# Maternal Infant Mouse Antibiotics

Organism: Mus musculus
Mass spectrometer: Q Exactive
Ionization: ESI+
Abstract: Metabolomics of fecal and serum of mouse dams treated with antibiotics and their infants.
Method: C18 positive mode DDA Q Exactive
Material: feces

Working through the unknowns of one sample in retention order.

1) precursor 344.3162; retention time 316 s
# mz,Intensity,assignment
81.0702,36,C6H9+
88.0759,37,C4H10NO+
95.0857,43,C7H11+
109.1014,32,C8H13+
121.1013,29,
135.1171,32,C10H15+
139.0756,38,C8H11O2+
149.0964,20,C10H13O+ (C10H29NO2 lost)
153.0913,22,C9H13O2+ (C11H29NO lost)
201.1640,74,
219.1747,75,
251.2010,100,
265.1802,35,
297.2065,26,
What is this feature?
Tentative composition C20H42NO3+.

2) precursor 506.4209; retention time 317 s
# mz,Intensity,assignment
72.0812,14,
81.0702,17,C6H9+
95.0857,21,C7H11+
104.1072,63,
109.1015,22,C8H13+
123.1171,14,C9H15+
135.1171,15,C10H15+
147.1170,12,C11H15+
149.0964,80,C10H13O+
175.1116,13,C12H15O+
184.0736,13,C9H12O4+•
189.1277,100,C13H17O+
190.1308,12,
195.0032,21,
Which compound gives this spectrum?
Tentative composition C31H56NO4+.

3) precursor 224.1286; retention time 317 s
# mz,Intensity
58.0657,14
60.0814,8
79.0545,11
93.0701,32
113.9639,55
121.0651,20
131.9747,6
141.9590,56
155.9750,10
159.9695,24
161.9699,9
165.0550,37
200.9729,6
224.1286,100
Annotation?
The ion is C12H18NO3+.

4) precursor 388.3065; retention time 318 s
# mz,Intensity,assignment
67.0547,56,C5H7+
71.0860,83,C5H11+
81.0702,100,C6H9+
95.0857,84,C7H11+
99.0806,47,C6H11O+
109.1014,52,C8H13+
121.1014,41,
126.0222,61,
135.1171,42,C10H15+
147.1171,54,C11H15+
229.1439,44,C12H21O4+ (C9H21NO lost)
261.2217,48,C18H29O+ (C3H13NO4 lost)
279.2325,52,C18H31O2+ (C3H11NO3 lost)
353.2695,65,C21H37O4+ (H2O + NH3 lost)
Best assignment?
Likely formula C21H38O5 ([M+NH4]+, ion C21H42NO5+).

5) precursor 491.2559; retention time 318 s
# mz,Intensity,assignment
81.0701,23,C6H9+
95.0857,30,C7H11+
98.9844,51,
109.1014,20,C8H13+
121.1015,23,
135.1171,17,C10H15+
149.0966,22,C10H13O+
155.0106,100,
165.0912,16,C10H13O2+
173.0215,21,C8H6NaO3+
189.1278,15,C13H17O+
253.0798,15,
287.0675,25,C9H16N2NaO5S+
491.2556,85,precursor
What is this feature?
Likely formula C24H40N2O5S ([M+Na]+, ion C24H40N2NaO5S+). This ion alone may not settle the call.

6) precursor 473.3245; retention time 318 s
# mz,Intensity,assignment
60.0813,21,
67.0547,19,C5H7+
79.0545,12,C6H7+
81.0701,20,C6H9+
85.0286,76,C4H5O2+
93.0702,19,C7H9+
95.0858,22,C7H11+
107.0857,12,C8H11+
109.1014,15,C8H13+
119.0857,10,C9H11+
121.1012,11,
151.0758,16,C9H11O2+
165.0915,11,C10H13O2+
473.3244,100,precursor
Annotation?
Likely formula C27H46O5 ([M+Na]+, ion C27H46NaO5+). This scan alone may not settle the call.

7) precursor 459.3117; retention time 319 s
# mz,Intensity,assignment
81.0702,33,C6H9+
93.0700,26,C7H9+
95.0857,30,C7H11+
107.0857,43,C8H11+
109.1013,40,C8H13+
119.0859,27,C9H11+
135.1170,52,C10H15+
149.0963,26,C10H13O+
151.0757,60,C9H11O2+
154.0865,30,
167.0706,100,C9H11O3+
191.1070,32,C12H15O2+
196.0972,30,
208.0973,44,
Annotation?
The ion is C28H43O5+. Class: Prenol lipids. This scan alone may not settle the call.

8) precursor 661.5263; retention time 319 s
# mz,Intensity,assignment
67.0547,18,C5H7+
69.0703,10,C5H9+
81.0702,41,C6H9+
95.0857,39,C7H11+
109.1014,24,C8H13+
121.1014,12,
123.1170,16,C9H15+
135.1171,13,C10H15+
147.1171,12,C11H15+
243.2110,13,C18H27+
261.2217,29,C18H29O+
279.2323,100,C18H31O2+
280.2357,16,
297.2429,39,C18H33O3+
Which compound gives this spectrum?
Tentative composition C37H73O9+. This ion alone may not settle the call.
